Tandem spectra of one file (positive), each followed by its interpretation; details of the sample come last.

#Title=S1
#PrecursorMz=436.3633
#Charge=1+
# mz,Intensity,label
57.0704,33,C4H9+
69.0704,4,C5H9+
71.0858,30,C5H11+
73.0287,75,C3H5O2+
80.9481,5,
83.0858,4,
85.1013,19,C6H13+
89.0598,100,
90.9766,12,
107.0702,4,C4H11O3+
133.0861,46,
151.0966,8,C6H15O4+
162.9986,14,
177.1122,13,
184.8884,5,
195.1230,60,C8H19O5+
391.3419,30,C22H47O5+ (CH3NO lost)
392.3446,12,
$$$$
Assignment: Likely formula C23H46O6 ([M+NH4]+, ion C23H50NO6+). Class: Carboxylic acids and derivatives. Confidence 0.88. Observed at 319 s.
Candidates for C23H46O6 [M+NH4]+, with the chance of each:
CCCCCCCCCCCCCCOCCOCCOCCOCCOC=O (in silico), p=0.21
not listed, p=0.79

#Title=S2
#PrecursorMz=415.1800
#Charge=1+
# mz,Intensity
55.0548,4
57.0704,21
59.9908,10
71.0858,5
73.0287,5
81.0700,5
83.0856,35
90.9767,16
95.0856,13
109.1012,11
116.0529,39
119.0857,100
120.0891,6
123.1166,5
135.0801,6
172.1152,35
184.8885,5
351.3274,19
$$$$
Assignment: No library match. Tentative formulas, best first: C21H27N4O3S+, score 0.25. Fragments with one fitting formula: 119.0857 C9H11+, 109.1012 C8H13+, 95.0856 C7H11+, 83.0856 C6H11+, 81.0700 C6H9+, 73.0287 C3H5O2+, 57.0704 C4H9+. Observed at 319 s.

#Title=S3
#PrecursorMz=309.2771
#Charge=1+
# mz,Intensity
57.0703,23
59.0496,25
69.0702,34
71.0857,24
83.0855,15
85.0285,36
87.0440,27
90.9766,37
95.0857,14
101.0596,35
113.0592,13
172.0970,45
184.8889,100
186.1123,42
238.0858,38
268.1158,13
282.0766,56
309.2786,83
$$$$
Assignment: Ion formula probably C20H37O2+. Observed at 320 s.

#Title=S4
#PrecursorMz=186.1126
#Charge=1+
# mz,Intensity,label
57.0339,4,C3H5O+ (C6H11NO2 lost)
60.0449,6,C2H6NO+ (C7H10O2 lost)
87.0441,27,C4H7O2+ (C5H9NO lost)
88.0218,8,
101.0598,100,C5H9O2+ (C4H7NO lost)
102.0631,6,
114.9563,5,
115.9643,4,
116.9517,4,
116.9722,7,
117.9798,13,
118.9676,4,
119.9752,8,
121.9662,4,
132.9669,4,
134.9626,3,
161.9700,3,
186.1129,29,C9H16NO3+ precursor
$$$$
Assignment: Ion formula probably C9H16NO3+. Confidence 0.63. Observed at 319 s.

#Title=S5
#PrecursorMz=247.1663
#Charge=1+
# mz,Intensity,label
73.0287,3,
87.0441,32,
101.0597,18,
107.9668,2,
124.0870,100,C6H10N3+ (C6H9N3 lost)
125.0903,5,
130.0862,2,
148.0870,3,
165.1138,3,
172.0970,14,
186.1127,9,
247.1666,3,C12H19N6+ precursor
$$$$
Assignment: Ion formula probably C12H19N6+. This spectrum alone may not be enough to confirm it. Confidence 0.73. Observed at 318 s.

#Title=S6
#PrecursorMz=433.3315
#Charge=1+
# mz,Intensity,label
69.0704,4,C5H9+
81.0701,5,C6H9+
87.0441,15,C4H7O2+
89.0597,4,
90.9767,36,
95.0857,4,C7H11+
107.0854,6,C8H11+
119.0857,67,C9H11+
120.0887,5,
135.0806,28,C9H11O+
158.9646,14,
159.9679,4,
162.9980,20,
184.8894,5,
226.9515,13,
230.9860,6,
387.3224,15,
433.3298,100,C27H45O4+ precursor
$$$$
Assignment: Ion formula probably C27H45O4+. This scan alone may not settle the call. Confidence 0.83. Observed at 319 s.

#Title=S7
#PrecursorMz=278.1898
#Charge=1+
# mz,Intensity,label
80.9479,6,
84.0810,9,C5H10N+ (C15H14 lost)
87.0441,16,
90.9765,8,
91.0543,41,C7H7+ (C13H17N lost)
105.0700,29,C8H9+ (C12H15N lost)
117.0699,28,C9H9+ (C11H15N lost)
149.0235,60,
155.0857,8,C12H11+ (C8H13N lost)
172.0970,24,
191.0855,13,C15H11+ (C5H13N lost)
204.0438,7,
205.1014,6,C16H13+ (C4H11N lost)
218.1091,10,C17H14+•
219.0572,32,
233.1323,44,C18H17+ (C2H7N lost)
234.1360,8,
278.1900,100,C20H24N+ precursor
$$$$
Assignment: Ion formula C20H24N+; adduct and structure open. Class: Dibenzocycloheptenes. Confidence 1.00. Observed at 321 s.

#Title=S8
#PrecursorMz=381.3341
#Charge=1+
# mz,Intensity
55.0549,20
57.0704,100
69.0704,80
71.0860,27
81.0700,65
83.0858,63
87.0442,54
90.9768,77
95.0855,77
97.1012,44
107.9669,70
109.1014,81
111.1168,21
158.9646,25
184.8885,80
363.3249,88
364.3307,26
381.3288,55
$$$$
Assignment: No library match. Tentative formulas, best first: C24H45O3+, score 0.69. Assuming C24H45O3+: assigned ions: 363.3249 C24H43O2+, 111.1168 C8H15+, 109.1014 C8H13+, 97.1012 C7H13+, 95.0855 C7H11+, 87.0442 C4H7O2+, 83.0858 C6H11+, 81.0700 C6H9+, 71.0860 C5H11+, 69.0704 C5H9+, 57.0704 C4H9+, 55.0549 C4H7+. Precursor loses H2O to 363.3249. Observed at 318 s.

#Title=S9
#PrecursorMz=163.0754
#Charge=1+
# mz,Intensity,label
90.9767,4,
105.0335,100,C7H5O+ (C3H6O lost)
106.0369,7,
113.9637,4,
116.0707,4,
123.0118,5,
163.0757,26,C10H11O2+ precursor
$$$$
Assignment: Likely formula C10H10O2 ([M+H]+, ion C10H11O2+). This scan alone may not settle the call. Confidence 0.75. Observed at 316 s.
Candidates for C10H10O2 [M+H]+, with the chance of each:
Allyl benzoate, C=CCOC(=O)c1ccccc1, p=0.28
Benzoylacetone, CC(=O)CC(=O)c1ccccc1, p=0.07
1-(7-methoxycyclohepta-1,3,4,6-tetraen-1-yl)ethanone, COC1=CC=C=CC=C1C(C)=O, p=0.05
not listed, p=0.60

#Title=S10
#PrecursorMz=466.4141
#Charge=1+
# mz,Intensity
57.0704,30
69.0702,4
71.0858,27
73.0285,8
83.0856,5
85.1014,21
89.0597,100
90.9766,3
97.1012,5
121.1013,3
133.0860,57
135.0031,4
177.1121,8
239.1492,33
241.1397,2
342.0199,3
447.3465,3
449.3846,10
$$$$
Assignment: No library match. Formula: undetermined. Fragments with one fitting formula: 97.1012 C7H13+, 89.0597 C4H9O2+, 85.1014 C6H13+, 83.0856 C6H11+, 73.0285 C3H5O2+, 71.0858 C5H11+, 57.0704 C4H9+. Observed at 316 s.

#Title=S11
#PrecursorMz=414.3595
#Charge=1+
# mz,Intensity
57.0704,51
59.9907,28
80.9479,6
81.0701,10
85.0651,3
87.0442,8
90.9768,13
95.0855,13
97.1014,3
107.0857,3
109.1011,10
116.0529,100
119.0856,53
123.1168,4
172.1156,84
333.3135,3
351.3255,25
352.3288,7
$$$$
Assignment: Ion formula probably C24H48NO4+. Some main peaks are unassigned, so the spectrum may be mixed. Observed at 317 s.

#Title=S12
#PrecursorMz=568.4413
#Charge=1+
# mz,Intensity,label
57.0703,26,C4H9+
71.0859,24,C5H11+
73.0287,76,C3H5O2+
73.0649,6,C4H9O+
80.9478,4,
85.1012,25,C6H13+
89.0597,84,C4H9O2+
90.9767,71,
133.0860,32,C6H13O3+
158.9642,55,
177.1122,9,C8H17O4+
226.9518,100,
227.9549,6,
254.9946,4,
327.2017,7,C14H31O8+
327.3403,4,
447.3429,4,
523.4193,5,C28H59O8+ (CH3NO lost)
$$$$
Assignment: Ion formula probably C29H62NO9+. Confidence 0.68. Observed at 316 s.

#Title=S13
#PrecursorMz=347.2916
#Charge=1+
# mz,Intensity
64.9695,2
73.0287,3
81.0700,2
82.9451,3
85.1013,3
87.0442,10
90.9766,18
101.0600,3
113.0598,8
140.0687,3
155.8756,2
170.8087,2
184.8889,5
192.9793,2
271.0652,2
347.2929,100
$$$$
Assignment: Ion formula C21H40NaO2+; adduct and structure open. This ion alone may not settle the call. Observed at 317 s.

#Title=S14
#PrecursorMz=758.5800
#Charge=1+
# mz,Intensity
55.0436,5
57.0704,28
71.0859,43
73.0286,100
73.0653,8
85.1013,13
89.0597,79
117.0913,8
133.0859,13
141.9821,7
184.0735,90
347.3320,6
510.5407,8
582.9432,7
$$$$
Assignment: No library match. Formula: undetermined. Fragments with one fitting formula: 89.0597 C4H9O2+, 85.1013 C6H13+, 73.0653 C4H9O+, 73.0286 C3H5O2+, 71.0859 C5H11+, 57.0704 C4H9+. Observed at 320 s.

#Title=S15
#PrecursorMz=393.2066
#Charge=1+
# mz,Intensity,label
55.0548,5,C4H7+
57.0703,47,C4H9+
59.9907,21,CH2NS+
71.0859,5,C5H11+
73.0287,13,
85.1013,4,C6H13+
89.0420,4,
89.0598,9,
90.9767,4,
95.0855,4,
116.0529,80,C5H10NS+
117.0562,5,
133.0861,4,
149.0235,5,
172.1155,100,C9H18NS+
173.1187,7,
184.8890,6,
204.0877,23,C9H18NS2+ (C9H19NOS lost)
$$$$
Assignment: Likely formula C18H36N2OS3 ([M+H]+, ion C18H37N2OS3+). This scan alone may not settle the call. Confidence 0.82. Observed at 318 s.
Candidates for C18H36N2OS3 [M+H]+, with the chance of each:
CCCCN(CCCC)C(=O)SSC(=S)N(CCCC)CCCC (in silico), p=0.13
not listed, p=0.87

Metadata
Source: Homo sapiens
Instrument: Q Exactive
Study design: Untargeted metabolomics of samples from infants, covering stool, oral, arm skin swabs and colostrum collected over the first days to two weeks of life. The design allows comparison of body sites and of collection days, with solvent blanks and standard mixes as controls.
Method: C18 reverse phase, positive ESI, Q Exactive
Run type: standard
Extract: ethanol-water (9:1)
Accession: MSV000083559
